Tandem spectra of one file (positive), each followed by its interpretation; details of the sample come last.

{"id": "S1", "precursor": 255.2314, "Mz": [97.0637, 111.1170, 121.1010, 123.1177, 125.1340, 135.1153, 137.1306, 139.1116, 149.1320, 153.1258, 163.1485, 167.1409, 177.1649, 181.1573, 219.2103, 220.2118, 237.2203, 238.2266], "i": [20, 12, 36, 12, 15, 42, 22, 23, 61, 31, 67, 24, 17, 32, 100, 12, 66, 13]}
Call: The ion is C16H31O2+. This scan alone may not settle the call. RT = 9.2 min

{"id": "S2", "precursor": 376.3202, "Mz": [107.0846, 109.1005, 121.1006, 135.1168, 149.1319, 247.2417, 248.2461, 265.2534, 266.2565, 283.2629, 339.2891, 340.2925, 357.3004], "i": [5, 5, 9, 8, 6, 28, 5, 100, 14, 9, 55, 11, 17], "assignment": ["C8H11+", "C8H13+", "C9H13+", "C10H15+", "C11H17+", "C18H31+ (loss of C6H11NO2)", "", "C18H33O+ (loss of C6H9NO)", "", "C18H35O2+ (loss of C6H7N)", "", "", "C24H39NO+•"]}
Call: Best ion formula, uncertain: C24H42NO2+. This scan alone may not settle the call. Estimated probability 0.86. RT = 9.5 min.
Ranked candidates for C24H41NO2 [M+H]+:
- N-[2-(4-hydroxyphenyl)ethyl]hexadecanamide, CCCCCCCCCCCCCCCC(=O)NCCc1ccc(O)cc1 14%
- CCCCCCCCCCCCCCCC(=O)NCCc1cccc(O)c1 (in silico) 5%
- N-[(4-methoxyphenyl)methyl]hexadecanamide, CCCCCCCCCCCCCCCC(=O)NCc1ccc(OC)cc1 3%
- none of these 78%

{"id": "S3", "precursor": 400.3213, "Mz": [91.0548, 103.0546, 105.0711, 107.0822, 119.0874, 121.0648, 122.0686, 138.0919, 151.1463, 187.1495, 245.2269, 263.2364, 271.2406, 289.2543, 290.2534, 304.2279, 381.2966, 400.3208], "i": [4, 5, 4, 4, 4, 66, 10, 35, 4, 5, 5, 5, 6, 10, 5, 6, 4, 100], "assignment": ["C7H7+", "C8H7+", "", "", "", "C8H9O+", "", "C8H12NO+", "", "", "C18H29+ (loss of C8H13NO2)", "C18H31O+ (loss of C8H11NO)", "C20H31+ (loss of C6H11NO2)", "", "", "C19H30NO2+ (loss of C7H12)", "", "C26H42NO2+ precursor"]}
Call: C26H42NO2+; most likely C26H41NO2 as [M+H]+. No structure assigned. Estimated probability 0.85. RT = 9.1 min

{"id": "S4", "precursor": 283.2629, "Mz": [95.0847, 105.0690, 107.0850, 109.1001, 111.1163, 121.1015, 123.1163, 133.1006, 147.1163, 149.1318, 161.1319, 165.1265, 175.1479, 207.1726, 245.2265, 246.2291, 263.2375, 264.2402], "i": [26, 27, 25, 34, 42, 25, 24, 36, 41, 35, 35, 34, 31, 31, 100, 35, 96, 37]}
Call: The ion is C18H35O2+. RT = 9.5 min

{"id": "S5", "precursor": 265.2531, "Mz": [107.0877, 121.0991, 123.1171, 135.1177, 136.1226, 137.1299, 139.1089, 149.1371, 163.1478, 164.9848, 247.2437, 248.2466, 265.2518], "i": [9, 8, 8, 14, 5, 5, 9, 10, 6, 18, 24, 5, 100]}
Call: The ion is C18H33O+. Possibly formed in the source. RT = 9.3 min

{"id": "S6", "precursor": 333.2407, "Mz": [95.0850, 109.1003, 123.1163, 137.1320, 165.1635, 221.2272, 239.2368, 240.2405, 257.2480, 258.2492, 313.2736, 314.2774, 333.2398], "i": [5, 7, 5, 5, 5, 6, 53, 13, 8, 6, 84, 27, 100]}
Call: The ion is C19H34NaO3+. Another ion of the same compound would help confirm this. RT = 9.2 min

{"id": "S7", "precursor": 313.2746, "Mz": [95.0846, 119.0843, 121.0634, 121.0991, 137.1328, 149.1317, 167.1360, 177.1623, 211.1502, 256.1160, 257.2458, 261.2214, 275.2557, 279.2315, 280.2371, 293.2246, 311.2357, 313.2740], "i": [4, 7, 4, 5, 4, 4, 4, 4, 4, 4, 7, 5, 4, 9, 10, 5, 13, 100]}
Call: The ion is C19H37O3+. This scan alone may not settle the call. RT = 9.3 min

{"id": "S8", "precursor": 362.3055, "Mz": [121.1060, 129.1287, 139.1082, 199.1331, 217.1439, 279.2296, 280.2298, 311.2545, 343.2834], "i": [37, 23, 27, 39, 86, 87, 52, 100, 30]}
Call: The ion is C23H40NO2+. Another ion of the same compound would help confirm this. Much of the strong signal is not assigned to this ion. RT = 9.2 min

{"id": "S9", "precursor": 433.3674, "Mz": [123.0803, 151.0749, 152.0780, 159.0817, 163.1088, 165.0892, 177.0904, 191.1049, 192.1129, 205.1232, 295.3003, 313.2749, 314.2763, 331.2873, 397.3458, 415.3576, 416.3596, 433.3714], "i": [10, 100, 9, 8, 6, 7, 21, 17, 9, 19, 13, 33, 6, 6, 6, 28, 13, 8], "assignment": ["C8H11O+", "C9H11O2+", "", "", "", "", "C11H13O2+", "", "", "C13H17O2+", "C20H39O+ (loss of C8H10O2)", "C19H37O3+ (loss of C9H12)", "", "", "C28H45O+ (loss of 2 H2O)", "C28H47O2+ (loss of H2O)", "", "C28H49O3+ precursor"]}
Call: C28H49O3+; most likely C28H48O3 as [M+H]+. No structure assigned. Estimated probability 0.76. RT = 9.2 min.
Ranked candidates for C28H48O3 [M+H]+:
- 13'-Hydroxy-gamma-tocopherol, Cc1c(O)cc2c(c1C)OC(C)(CCCC(C)CCCC(C)CCCC(C)CO)CC2 18%
- Cc1cc(O)c(C)c2c1OC(C)(CCCC(C)CCCC(C)CCCC(C)CO)CC2 (in silico) 8%
- CC1=C(C)C2(O)OC(C)(CCCC(C)CCCC(C)CCCC(C)C)CCC2=CC1=O 6%
- gamma-tocopherylquinone, CC1=C(C)C(=O)C(CCC(C)(O)CCCC(C)CCCC(C)CCCC(C)C)=CC1=O 4%
- none of these 64%

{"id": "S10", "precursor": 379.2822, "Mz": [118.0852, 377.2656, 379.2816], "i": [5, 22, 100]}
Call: Best ion formula, uncertain: C21H40NaO4+. Another ion of the same compound would help confirm this. RT = 9.3 min

{"id": "S11", "precursor": 311.2583, "Mz": [107.0842, 109.0992, 121.1013, 123.1161, 139.1121, 167.1053, 167.1425, 195.1388, 233.2261, 243.2098, 251.2373, 261.2208, 279.2327, 280.2356, 311.2583], "i": [5, 5, 5, 4, 16, 5, 5, 5, 5, 4, 21, 8, 100, 18, 7], "assignment": ["", "", "C9H13+ (loss of C10H22O3)", "C9H15+ (loss of C10H20O3)", "C9H15O+ (loss of C10H20O2)", "", "C11H19O+ (loss of C8H16O2)", "", "C17H29+ (loss of C2H6O3)", "C18H27+ (loss of CH8O3)", "C17H31O+ (loss of C2H4O2)", "C18H29O+ (loss of CH6O2)", "C18H31O2+ (loss of CH4O)", "", "C19H35O3+ precursor"]}
Call: Tentatively the lipid FA 18:2;O methyl ester (C19H34O3, [M+H]+). Estimated probability 0.56. RT = 9.3 min

{"id": "S12", "precursor": 419.2777, "Mz": [98.9867, 155.0100, 267.2674, 268.2724, 303.2264, 337.2192, 337.2754, 359.2535, 416.3113, 419.2770], "i": [2, 18, 2, 3, 1, 1, 1, 1, 1, 100], "assignment": ["", "", "C18H35O+ (loss of C5H5NaO4)", "", "", "", "", "C21H36NaO3+ (loss of C2H4O2)", "", "C23H40NaO5+ precursor"]}
Call: Best ion formula, uncertain: C23H40NaO5+. RT = 9.7 min

{"id": "S13", "precursor": 402.2981, "Mz": [119.0841, 120.0803, 121.0646, 131.0848, 143.0831, 145.1002, 159.1140, 163.1483, 166.0853, 169.1006, 197.1308, 215.1400, 229.1942, 279.2362, 295.2434, 313.2506, 400.3183, 402.2977], "i": [16, 84, 58, 12, 15, 17, 14, 13, 92, 12, 12, 12, 12, 10, 12, 39, 16, 100], "assignment": ["", "C8H10N+", "C8H9O+", "C10H11+", "", "C11H13+", "", "C12H19+", "C9H12NO2+", "C13H13+", "", "", "C17H25+ (loss of C8H15NO3)", "", "", "C22H33O+ (loss of C3H7NO2)", "", "C25H40NO3+ precursor"]}
Call: C25H40NO3+; most likely C25H39NO3 as [M+H]+. No structure assigned. This scan alone may not settle the call. Estimated probability 0.70. RT = 9.2 min

{"id": "S14", "precursor": 780.5512, "Mz": [125.0004, 146.9818, 184.0727, 239.2386, 333.2374, 343.1911, 423.3051, 465.2356, 575.5022, 576.5041, 597.4858, 598.4848, 780.5505], "i": [6, 40, 100, 7, 5, 8, 4, 5, 21, 7, 16, 8, 73], "assignment": ["", "C2H5NaO4P+", "", "", "", "C21H27O4+", "", "C23H39NaO6P+", "", "", "", "", "C42H80NNaO8P+ precursor"]}
Call: Best ion formula, uncertain: C42H80NNaO8P+. Estimated probability 0.62. RT = 9.4 min

{"id": "S15", "precursor": 416.3140, "Mz": [109.1036, 111.1158, 121.1018, 151.1432, 187.0518, 247.2422, 248.2433, 265.2531, 266.2534, 284.2678, 299.1808, 327.1734, 339.2884, 340.2878, 357.2997, 358.3011, 414.3279, 416.3132], "i": [2, 1, 3, 3, 2, 6, 2, 17, 3, 3, 8, 3, 10, 2, 3, 1, 2, 100], "assignment": ["", "C8H15+", "C9H13+", "", "", "C18H31+ (loss of C8H11NO3)", "", "C18H33O+ (loss of C8H9NO2)", "", "", "", "", "C21H39O3+ (loss of C5H3N)", "", "", "", "", "C26H42NO3+ precursor"]}
Call: Best ion formula, uncertain: C26H42NO3+. This scan alone may not settle the call. Estimated probability 0.75. RT = 9.4 min

{"id": "S16", "precursor": 394.3330, "Mz": [132.1025, 133.1041, 245.2256, 263.2369, 348.3260, 349.3304, 376.3212, 394.3322], "i": [100, 8, 9, 11, 32, 7, 6, 42], "assignment": ["C6H14NO2+", "", "C18H29+ (loss of C6H15NO3)", "C18H31O+ (loss of C6H13NO2)", "C23H42NO+ (loss of CH2O2)", "", "C24H42NO2+ (loss of H2O)", "C24H44NO3+ precursor"]}
Call: Probably FA 18:2 amide of leucine, C24H43NO3, as [M+H]+. Estimated probability 0.72. RT = 9.4 min

{"id": "S17", "precursor": 281.2469, "Mz": [95.0850, 109.1010, 111.1172, 133.1007, 147.1168, 149.1321, 161.1319, 163.1480, 165.1274, 175.1472, 179.1420, 189.1634, 193.1577, 207.1738, 245.2264, 246.2303, 263.2369, 264.2403], "i": [21, 28, 20, 31, 24, 23, 20, 20, 18, 28, 23, 23, 28, 18, 65, 18, 100, 20], "assignment": ["C7H11+ (loss of C11H22O2)", "C8H13+ (loss of C10H20O2)", "C8H15+ (loss of C10H18O2)", "C10H13+ (loss of C8H20O2)", "C11H15+ (loss of C7H18O2)", "C11H17+ (loss of C7H16O2)", "", "C12H19+ (loss of C6H14O2)", "C11H17O+ (loss of C7H16O)", "", "C12H19O+ (loss of C6H14O)", "", "C13H21O+ (loss of C5H12O)", "C14H23O+ (loss of C4H10O)", "C18H29+ (loss of 2 H2O)", "", "C18H31O+ (loss of H2O)", ""]}
Call: C18H33O2+; most likely C18H32O2 as [M+H]+. No structure assigned. Estimated probability 0.80. RT = 9.6 min

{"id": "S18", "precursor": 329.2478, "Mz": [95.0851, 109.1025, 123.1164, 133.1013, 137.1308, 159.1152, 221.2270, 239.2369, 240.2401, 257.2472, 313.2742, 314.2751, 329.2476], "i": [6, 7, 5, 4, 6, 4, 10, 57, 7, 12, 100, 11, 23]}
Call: The ion is C22H33O2+. This scan alone may not settle the call. Much of the strong signal is not assigned to this ion. RT = 9.2 min

{"id": "S19", "precursor": 327.2299, "Mz": [107.0842, 121.1035, 131.0841, 139.1104, 151.1483, 251.2373, 261.2216, 279.2324, 280.2359, 311.2580, 312.2621, 327.2284], "i": [5, 4, 5, 16, 4, 8, 8, 100, 25, 27, 4, 36], "assignment": ["", "", "", "", "C11H19+ (loss of C9H13NaO2)", "C17H31O+ (loss of C3HNaO)", "C18H29O+ (loss of C2H3NaO)", "C18H31O2+ (loss of C2HNa)", "", "", "", "C20H32NaO2+ precursor"]}
Call: Best ion formula, uncertain: C20H32NaO2+. This scan alone may not settle the call. Estimated probability 0.88. RT = 9.4 min.
Ranked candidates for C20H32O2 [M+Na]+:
- Copalic acid, C=C1CCC2C(C)(C)CCCC2(C)C1CCC(C)=CC(=O)O 23%
- none of these 77%

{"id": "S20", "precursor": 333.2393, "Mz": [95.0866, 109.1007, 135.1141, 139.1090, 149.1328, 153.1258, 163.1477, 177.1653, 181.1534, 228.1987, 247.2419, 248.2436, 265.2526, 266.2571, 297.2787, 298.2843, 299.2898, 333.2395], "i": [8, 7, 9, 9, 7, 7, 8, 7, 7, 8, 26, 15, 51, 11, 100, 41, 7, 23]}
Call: Small ions: 163.1477 C12H19+, 149.1328 C11H17+, 109.1007 C8H13+. No formula scored well. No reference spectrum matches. RT = 9.7 min

{"id": "S21", "precursor": 402.3362, "Mz": [91.0529, 121.0644, 122.0672, 135.1140, 138.0900, 277.2279, 292.2720, 297.2864, 301.2130, 315.1904, 331.2239, 365.1528, 365.3049, 367.1985, 402.3386], "i": [4, 52, 6, 4, 26, 4, 7, 5, 4, 4, 10, 5, 5, 5, 100], "assignment": ["", "C8H9O+", "", "", "", "", "", "", "", "", "", "", "", "", "C26H44NO2+ precursor"]}
Call: Best ion formula, uncertain: C26H44NO2+. This scan alone may not settle the call. Estimated probability 0.88. RT = 9.7 min

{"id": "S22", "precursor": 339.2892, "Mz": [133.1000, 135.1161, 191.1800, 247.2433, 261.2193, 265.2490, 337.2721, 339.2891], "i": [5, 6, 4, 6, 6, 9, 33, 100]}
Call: Best ion formula, uncertain: C21H39O3+. RT = 9.3 min

{"id": "S23", "precursor": 331.2845, "Mz": [109.1012, 119.0846, 123.1179, 131.0861, 133.1002, 137.1319, 145.1016, 147.1170, 159.1156, 173.1318, 175.1484, 221.2245, 239.2368, 240.2392, 257.2482, 313.2743, 314.2762, 329.2480], "i": [12, 5, 6, 7, 8, 6, 7, 7, 5, 6, 5, 7, 89, 12, 13, 100, 21, 52], "assignment": ["C8H13+", "C9H11+", "", "C10H11+", "C10H13+ (loss of C9H26O4)", "C10H17+ (loss of C9H22O4)", "C11H13+ (loss of C8H26O4)", "C11H15+ (loss of C8H24O4)", "", "C13H17+ (loss of C6H22O4)", "C13H19+ (loss of C6H20O4)", "", "C16H31O+ (loss of C3H8O3)", "", "C16H33O2+ (loss of C3H6O2)", "C19H37O3+ (loss of H2O)", "", ""]}
Call: Tentatively the lipid MG 16:0 (C19H38O4, [M+H]+). Estimated probability 0.64. RT = 9.2 min

{"id": "S24", "precursor": 315.2896, "Mz": [107.0855, 109.1009, 121.1017, 135.1158, 149.1318, 153.1269, 163.1485, 165.1628, 177.1622, 181.1579, 191.1802, 227.1994, 247.2420, 248.2448, 265.2519, 266.2550, 297.2773, 298.2807], "i": [10, 6, 8, 16, 12, 7, 10, 7, 8, 7, 6, 7, 77, 17, 100, 22, 59, 16], "assignment": ["C8H11+", "C8H13+", "C9H13+ (loss of C10H26O3)", "C10H15+ (loss of C9H24O3)", "C11H17+ (loss of C8H22O3)", "C10H17O+ (loss of C9H22O2)", "C12H19+ (loss of C7H20O3)", "C12H21+ (loss of C7H18O3)", "", "", "", "C14H27O2+ (loss of C5H12O)", "C18H31+ (loss of CH8O3)", "", "C18H33O+ (loss of CH6O2)", "", "C19H37O2+ (loss of H2O)", ""]}
Call: [M+H]+ of C19H38O3; a weak lead is methyl 11-hydroxyoctadecanoate, CCCCCCCC(O)CCCCCCCCCC(=O)OC or something close to it. Estimated probability 0.53. RT = 9.5 min.
Ranked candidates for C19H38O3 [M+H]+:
- methyl 10-hydroxyoctadecanoate, CCCCCCCCC(O)CCCCCCCCC(=O)OC 15%
- methyl 11-hydroxyoctadecanoate, CCCCCCCC(O)CCCCCCCCCC(=O)OC 11%
- Methyl 12-hydroxyoctadecanoate, CCCCCCC(O)CCCCCCCCCCC(=O)OC 9%
- methyl 13-hydroxyoctadecanoate, CCCCCC(O)CCCCCCCCCCCC(=O)OC 9%
- methyl (9R)-9-hydroxyoctadecanoate, CCCCCCCCCC(O)CCCCCCCC(=O)OC 9%
- none of these 47%

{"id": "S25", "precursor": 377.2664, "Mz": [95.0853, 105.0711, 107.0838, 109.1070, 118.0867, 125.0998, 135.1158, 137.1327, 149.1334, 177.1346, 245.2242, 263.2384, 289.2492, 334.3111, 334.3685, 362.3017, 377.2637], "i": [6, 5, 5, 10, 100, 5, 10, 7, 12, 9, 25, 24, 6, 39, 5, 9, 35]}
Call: Best ion formula, uncertain: C21H38NaO4+. This scan alone may not settle the call. Much of the strong signal is not assigned to this ion. RT = 9.1 min

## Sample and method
Species: Homo sapiens
MS platform: maXis
Study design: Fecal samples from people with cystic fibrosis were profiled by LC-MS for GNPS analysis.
Material: feces
Clinical group: cystic fibrosis
Dataset: CF Fecal study
Keywords: cystic fibrosis, fecal
MassIVE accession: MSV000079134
